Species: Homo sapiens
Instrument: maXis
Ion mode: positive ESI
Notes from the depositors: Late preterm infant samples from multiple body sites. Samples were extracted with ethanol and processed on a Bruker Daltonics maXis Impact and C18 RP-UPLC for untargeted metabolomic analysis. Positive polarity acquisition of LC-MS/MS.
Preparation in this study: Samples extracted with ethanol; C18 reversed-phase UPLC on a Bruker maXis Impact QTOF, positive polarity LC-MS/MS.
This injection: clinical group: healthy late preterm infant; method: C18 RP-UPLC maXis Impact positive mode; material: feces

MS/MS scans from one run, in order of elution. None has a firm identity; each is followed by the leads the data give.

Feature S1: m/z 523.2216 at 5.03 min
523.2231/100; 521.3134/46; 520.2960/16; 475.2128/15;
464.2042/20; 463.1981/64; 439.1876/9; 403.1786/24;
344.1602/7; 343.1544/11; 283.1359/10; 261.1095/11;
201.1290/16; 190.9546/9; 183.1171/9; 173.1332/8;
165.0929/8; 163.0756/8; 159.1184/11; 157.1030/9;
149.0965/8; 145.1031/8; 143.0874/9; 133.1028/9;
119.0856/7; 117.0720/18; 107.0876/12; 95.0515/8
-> C24H36NaO11+; most likely C24H36O11 as [M+Na]+. No structure assigned. A better scan would help confirm this. Confidence 0.84.
Peak formulas, by exact mass: 107.0876 = C8H11+; 117.0720 = C9H9+; 133.1028 = C10H13+; 143.0874 = C11H11+; 145.1031 = C11H13+; 149.0965 = C10H13O+; 157.1030 = C12H13+; 159.1184 = C12H15+; 165.0929 = C10H13O2+; 173.1332 = C13H17+; 201.1290 = C14H17O+; 261.1095 = C13H18NaO4+; 283.1359 = C18H19O3+; 343.1544 = C18H24NaO5+; 523.2231 = C24H36NaO11+ precursor

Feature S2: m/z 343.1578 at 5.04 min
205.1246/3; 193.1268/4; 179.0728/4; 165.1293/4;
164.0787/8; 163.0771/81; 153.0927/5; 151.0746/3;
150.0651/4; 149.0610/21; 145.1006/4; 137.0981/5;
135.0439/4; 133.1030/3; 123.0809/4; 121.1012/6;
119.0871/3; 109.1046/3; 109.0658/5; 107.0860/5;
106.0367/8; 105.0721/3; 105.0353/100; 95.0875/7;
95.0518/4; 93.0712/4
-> [M+H]+ of C20H22O5; a weak lead is Di(propylene glycol) dibenzoate, CC(COCC(C)OC(=O)c1ccccc1)OC(=O)c1ccccc1 or something close to it. A better scan would help confirm this. Confidence 0.66.
Chance of each structure for C20H22O5 [M+H]+: Di(propylene glycol) dibenzoate, CC(COCC(C)OC(=O)c1ccccc1)OC(=O)c1ccccc1, p=0.28; 2-(2-benzoyloxypropoxy)propyl benzoate, CC(COC(=O)c1ccccc1)OCC(C)OC(=O)c1ccccc1, p=0.17; 3-(3-benzoyloxypropoxy)propyl benzoate, O=C(OCCCOCCCOC(=O)c1ccccc1)c1ccccc1, p=0.07; not listed, p=0.48
Peak formulas, by exact mass: 93.0712 = C7H9+; 95.0875 = C7H11+; 105.0353 = C7H5O+; 107.0860 = C8H11+; 109.0658 = C7H9O+; 121.1012 = C9H13+; 123.0809 = C8H11O+; 137.0981 = C9H13O+; 149.0610 = C9H9O2+; 153.0927 = C9H13O2+; 163.0771 = C10H11O2+; 165.1293 = C11H17O+; 179.0728 = C10H11O3+

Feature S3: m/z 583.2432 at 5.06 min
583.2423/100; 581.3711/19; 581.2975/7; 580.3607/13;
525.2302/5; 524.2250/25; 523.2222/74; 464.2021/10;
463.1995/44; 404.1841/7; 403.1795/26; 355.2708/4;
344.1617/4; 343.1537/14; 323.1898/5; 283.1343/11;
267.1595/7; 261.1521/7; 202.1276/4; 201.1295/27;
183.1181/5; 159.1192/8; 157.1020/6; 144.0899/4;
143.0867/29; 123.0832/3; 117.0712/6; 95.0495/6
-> Tentative composition C26H40NaO13+. Confidence 0.58.
Peak formulas, by exact mass: 95.0495 = C6H7O+; 117.0712 = C9H9+; 143.0867 = C11H11+; 157.1020 = C12H13+; 159.1192 = C12H15+; 183.1181 = C14H15+; 201.1295 = C14H17O+; 261.1521 = C16H21O3+; 323.1898 = C18H27O5+; 343.1537 = C18H24NaO5+; 583.2423 = C26H40NaO13+ precursor

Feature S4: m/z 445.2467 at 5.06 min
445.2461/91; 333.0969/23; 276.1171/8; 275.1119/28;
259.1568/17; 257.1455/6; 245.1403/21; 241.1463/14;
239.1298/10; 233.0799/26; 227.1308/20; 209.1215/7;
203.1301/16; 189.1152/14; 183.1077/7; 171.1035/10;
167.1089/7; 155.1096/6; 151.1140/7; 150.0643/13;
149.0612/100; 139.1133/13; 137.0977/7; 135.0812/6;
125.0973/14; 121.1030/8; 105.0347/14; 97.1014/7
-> Formula candidates: C22H37O9+ (score 0.78, explains 86%). The first would be C22H36O9 as [M+H]+. Assuming C22H37O9+: main product ions: 275.1119 C12H19O7+, 259.1568 C13H23O5+, 245.1403 C12H21O5+, 241.1463 C13H21O4+, 239.1298 C13H19O4+, 233.0799 C13H13O4+, 227.1308 C12H19O4+, 203.1301 C10H19O4+, 189.1152 C9H17O4+, 171.1035 C9H15O3+, 167.1089 C10H15O2+, 151.1140 C10H15O+, 149.0612 C9H9O2+, 139.1133 C9H15O+, 137.0977 C9H13O+, 135.0812 C9H11O+, 125.0973 C8H13O+, 121.1030 C9H13+, 105.0347 C7H5O+, 97.1014 C7H13+.

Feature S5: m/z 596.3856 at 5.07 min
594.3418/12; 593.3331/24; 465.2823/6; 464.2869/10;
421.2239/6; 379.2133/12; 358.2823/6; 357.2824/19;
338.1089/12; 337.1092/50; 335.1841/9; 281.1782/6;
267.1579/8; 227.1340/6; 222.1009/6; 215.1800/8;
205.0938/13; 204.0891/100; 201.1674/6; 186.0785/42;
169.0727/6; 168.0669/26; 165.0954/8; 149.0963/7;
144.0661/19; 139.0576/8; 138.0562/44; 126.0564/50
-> C32H54NO9+; most likely C32H53NO9 as [M+H]+. No structure assigned. A better scan would help confirm this. Confidence 0.77.
Chance of each structure for C32H53NO9 [M+H]+: CC(=O)NC1C(OC2CC3C4CCC(C(C)CCC(=O)O)C4(C)CCC3C3(C)CCC(O)CC23)OC(CO)C(O)C1O, p=0.08; CC(=O)NC1C(OC2CCC3(C)C(C2)CC(O)C2C3CCC3(C)C(C(C)CCC(=O)O)CCC23)OC(CO)C(O)C1O, p=0.06; CC(=O)NC1C(OC2CC3CC(O)CCC3(C)C3CCC4(C)C(C(C)CCC(=O)O)CCC4C23)OC(CO)C(O)C1O, p=0.04; CC(=O)NC1C(OC2CCC3(C)C(CCC4C3CC(O)C3(C)C(C(C)CCC(=O)O)CCC43)C2)OC(CO)C(O)C1O, p=0.04; CC(=O)NC1C(OC2CCC3(C)C(C2)C(O)CC2C4CCC(C(C)CCC(=O)O)C4(C)CCC23)OC(CO)C(O)C1O, p=0.03; not listed, p=0.75
Peak formulas, by exact mass: 126.0564 = C6H8NO2+; 138.0562 = C7H8NO2+; 144.0661 = C6H10NO3+; 149.0963 = C10H13O+; 168.0669 = C8H10NO3+; 186.0785 = C8H12NO4+; 204.0891 = C8H14NO5+; 215.1800 = C16H23+; 222.1009 = C8H16NO6+; 267.1579 = C15H23O4+; 281.1782 = C16H25O4+; 335.1841 = C19H27O5+; 357.2824 = C24H37O2+; 379.2133 = C21H31O6+; 421.2239 = C23H33O7+; 465.2823 = C26H41O7+

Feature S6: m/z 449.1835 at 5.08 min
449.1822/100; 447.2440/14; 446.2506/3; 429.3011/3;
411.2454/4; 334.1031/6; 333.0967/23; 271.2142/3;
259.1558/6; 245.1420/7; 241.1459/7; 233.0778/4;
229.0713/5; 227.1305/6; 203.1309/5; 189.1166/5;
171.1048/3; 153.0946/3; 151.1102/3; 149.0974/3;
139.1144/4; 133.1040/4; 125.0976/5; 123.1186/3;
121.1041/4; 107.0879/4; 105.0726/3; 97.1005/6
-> Tentative composition C21H30NaO9+. A better scan would help confirm this. Confidence 0.86.
Peak formulas, by exact mass: 97.1005 = C7H13+; 107.0879 = C8H11+; 123.1186 = C9H15+; 125.0976 = C8H13O+; 149.0974 = C10H13O+; 151.1102 = C8H16NaO+; 203.1309 = C10H19O4+; 227.1305 = C12H19O4+; 233.0778 = C11H14NaO4+; 241.1459 = C13H21O4+; 245.1420 = C12H21O5+; 333.0967 = C15H18NaO7+; 449.1822 = C21H30NaO9+ precursor

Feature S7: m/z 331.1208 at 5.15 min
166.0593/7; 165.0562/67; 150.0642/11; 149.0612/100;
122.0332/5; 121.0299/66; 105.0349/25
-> C18H19O6+; most likely C18H18O6 as [M+H]+. No structure assigned. Likely class: Benzene and substituted derivatives. A better scan would help confirm this. Confidence 0.91.
Chance of each structure for C18H18O6 [M+H]+: O=C(OCCOCCOC(=O)c1ccc(O)cc1)c1ccccc1 (in silico), p=0.15; O=C(OCCOCCOC(=O)c1ccccc1O)c1ccccc1 (in silico), p=0.06; not listed, p=0.79
Peak formulas, by exact mass: 105.0349 = C7H5O+; 121.0299 = C7H5O2+; 149.0612 = C9H9O2+; 165.0562 = C9H9O3+

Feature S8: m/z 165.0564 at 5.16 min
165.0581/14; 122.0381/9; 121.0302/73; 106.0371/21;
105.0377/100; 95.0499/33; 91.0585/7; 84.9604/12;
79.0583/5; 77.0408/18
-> Composition C9H9O3+; not identified further. A better scan would help confirm this.

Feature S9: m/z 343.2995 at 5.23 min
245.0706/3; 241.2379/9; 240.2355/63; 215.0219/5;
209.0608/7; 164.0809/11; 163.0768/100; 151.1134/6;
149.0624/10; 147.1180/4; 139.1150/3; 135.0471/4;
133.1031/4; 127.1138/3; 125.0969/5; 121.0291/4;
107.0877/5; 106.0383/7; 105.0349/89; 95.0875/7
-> Composition C19H39N2O3+; not identified further. Likely class: Carboxylic acids and derivatives. A better scan would help confirm this. Confidence 0.97.
Peak formulas, by exact mass: 95.0875 = C7H11+; 105.0349 = C7H5O+; 107.0877 = C8H11+; 125.0969 = C8H13O+; 151.1134 = C10H15O+; 163.0768 = C10H11O2+; 240.2355 = C15H30NO+

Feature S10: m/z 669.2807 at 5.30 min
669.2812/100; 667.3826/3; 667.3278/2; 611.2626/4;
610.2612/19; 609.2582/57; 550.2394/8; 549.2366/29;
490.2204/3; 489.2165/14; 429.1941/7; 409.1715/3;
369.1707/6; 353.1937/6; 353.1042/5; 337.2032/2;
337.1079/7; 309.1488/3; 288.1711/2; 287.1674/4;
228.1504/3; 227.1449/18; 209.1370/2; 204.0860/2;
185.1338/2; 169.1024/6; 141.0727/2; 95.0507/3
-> Tentative composition C30H46NaO15+. Confidence 0.69.
Peak formulas, by exact mass: 95.0507 = C6H7O+; 169.1024 = C13H13+; 227.1449 = C16H19O+; 287.1674 = C18H23O3+; 369.1707 = C20H26NaO5+; 669.2812 = C30H46NaO15+ precursor

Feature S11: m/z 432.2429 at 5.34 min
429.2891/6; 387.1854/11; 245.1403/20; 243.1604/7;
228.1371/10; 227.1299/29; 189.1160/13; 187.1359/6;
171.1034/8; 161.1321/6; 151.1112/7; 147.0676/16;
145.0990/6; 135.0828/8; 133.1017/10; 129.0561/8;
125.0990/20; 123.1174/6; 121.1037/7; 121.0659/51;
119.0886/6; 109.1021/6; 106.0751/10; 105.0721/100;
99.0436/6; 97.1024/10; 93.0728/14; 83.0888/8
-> Tentative composition C24H34NO6+. Confidence 0.54.
Peak formulas, by exact mass: 97.1024 = C7H13+; 99.0436 = C5H7O2+; 105.0721 = C8H9+; 109.1021 = C8H13+; 121.0659 = C8H9O+; 123.1174 = C9H15+; 129.0561 = C6H9O3+; 133.1017 = C10H13+; 135.0828 = C9H11O+; 147.0676 = C6H11O4+; 151.1112 = C10H15O+; 161.1321 = C12H17+; 171.1034 = C9H15O3+; 227.1299 = C12H19O4+; 243.1604 = C13H23O4+; 245.1403 = C12H21O5+; 387.1854 = C22H27O6+ loss of C2H7N

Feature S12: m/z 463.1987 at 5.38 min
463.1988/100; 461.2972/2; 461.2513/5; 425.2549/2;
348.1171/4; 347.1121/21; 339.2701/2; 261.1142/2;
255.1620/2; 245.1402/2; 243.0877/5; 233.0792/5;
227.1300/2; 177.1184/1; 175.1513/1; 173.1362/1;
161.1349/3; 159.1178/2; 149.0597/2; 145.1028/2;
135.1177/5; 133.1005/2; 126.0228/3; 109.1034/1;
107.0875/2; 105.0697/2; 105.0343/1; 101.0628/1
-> Tentative composition C22H32NaO9+. A better scan would help confirm this. Confidence 0.76.
Peak formulas, by exact mass: 105.0343 = C7H5O+; 107.0875 = C8H11+; 109.1034 = C8H13+; 135.1177 = C10H15+; 145.1028 = C11H13+; 159.1178 = C12H15+; 161.1349 = C12H17+; 227.1300 = C12H19O4+; 233.0792 = C11H14NaO4+; 245.1402 = C12H21O5+; 255.1620 = C14H23O4+; 261.1142 = C15H17O4+; 347.1121 = C16H20NaO7+; 463.1988 = C22H32NaO9+ precursor

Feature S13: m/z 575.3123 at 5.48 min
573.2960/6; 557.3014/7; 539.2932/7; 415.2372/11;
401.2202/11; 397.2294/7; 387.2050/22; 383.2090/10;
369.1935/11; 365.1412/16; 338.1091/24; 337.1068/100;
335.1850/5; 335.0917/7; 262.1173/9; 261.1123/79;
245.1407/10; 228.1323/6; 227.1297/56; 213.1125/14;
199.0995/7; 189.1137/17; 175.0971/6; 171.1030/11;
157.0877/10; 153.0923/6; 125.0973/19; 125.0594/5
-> Tentative composition C28H47O12+. A better scan would help confirm this. Confidence 0.71.
Peak formulas, by exact mass: 125.0594 = C7H9O2+; 125.0973 = C8H13O+; 153.0923 = C9H13O2+; 157.0877 = C8H13O3+; 171.1030 = C9H15O3+; 175.0971 = C8H15O4+; 189.1137 = C9H17O4+; 199.0995 = C10H15O4+; 213.1125 = C11H17O4+; 227.1297 = C12H19O4+; 245.1407 = C12H21O5+; 261.1123 = C15H17O4+; 335.1850 = C19H27O5+; 369.1935 = C19H29O7+; 383.2090 = C20H31O7+; 387.2050 = C19H31O8+; 401.2202 = C20H33O8+; 415.2372 = C21H35O8+; 539.2932 = C28H43O10+ loss of 2 H2O; 557.3014 = C28H45O11+ loss of H2O

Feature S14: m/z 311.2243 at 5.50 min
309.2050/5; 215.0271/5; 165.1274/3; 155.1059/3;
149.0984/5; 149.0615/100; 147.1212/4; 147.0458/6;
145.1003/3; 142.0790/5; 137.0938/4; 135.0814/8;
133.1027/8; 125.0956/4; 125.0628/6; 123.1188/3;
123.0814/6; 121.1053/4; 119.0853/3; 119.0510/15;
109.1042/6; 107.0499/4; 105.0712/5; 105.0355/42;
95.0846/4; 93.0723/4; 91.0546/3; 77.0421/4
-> Tentative composition C18H31O4+. Confidence 0.82.
Peak formulas, by exact mass: 95.0846 = C7H11+; 105.0355 = C7H5O+; 105.0712 = C8H9+; 119.0510 = C8H7O+; 123.0814 = C8H11O+; 133.1027 = C10H13+; 135.0814 = C9H11O+; 147.0458 = C9H7O2+; 149.0615 = C9H9O2+; 149.0984 = C10H13O+

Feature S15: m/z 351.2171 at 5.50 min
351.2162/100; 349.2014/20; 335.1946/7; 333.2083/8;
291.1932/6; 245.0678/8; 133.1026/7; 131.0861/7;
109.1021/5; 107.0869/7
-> Composition C20H31O5+; not identified further. A better scan would help confirm this.
